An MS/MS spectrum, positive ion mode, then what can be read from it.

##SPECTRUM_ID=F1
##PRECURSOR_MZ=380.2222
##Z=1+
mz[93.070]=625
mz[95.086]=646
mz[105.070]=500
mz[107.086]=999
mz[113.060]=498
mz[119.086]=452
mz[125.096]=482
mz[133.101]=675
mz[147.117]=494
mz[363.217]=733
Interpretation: Best ion formula, uncertain: C24H30NO3+. This ion alone may not settle the call. It comes off at 542 s.
Assigned peaks: m/z 93.070 C7H9+; m/z 95.086 C7H11+; m/z 105.070 C8H9+; m/z 107.086 C8H11+; m/z 113.060 C6H9O2+; m/z 119.086 C9H11+; m/z 125.096 C8H13O+; m/z 133.101 C10H13+; m/z 147.117 C11H15+

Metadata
Organism: Streptomyces sp. 11-1-2
MS platform: Q Exactive
Preparation in this study: Agar plate cultures extracted with ethyl acetate, dried, redissolved in methanol; Vanquish UHPLC, C18 column, water/acetonitrile with formic acid gradient, Q Exactive Orbitrap, mixed polarity mode.
Study design: Streptomyces sp. 11-1-2, a potato scab pathogen, was cultured on two nutrient-rich agar media to profile its specialized metabolites, including the phytotoxins nigericin and geldanamycin. Extracts from strain cultures were compared with medium-only controls.
This injection: genotype: wild type; medium: yeast extract-malt extract-starch agar; strain: 11-1-2; material: agar culture ethyl acetate extract; time: 14 days
Data set: Metabolomics of plant pathogen Streptomyces sp. 11-1-2
Accession: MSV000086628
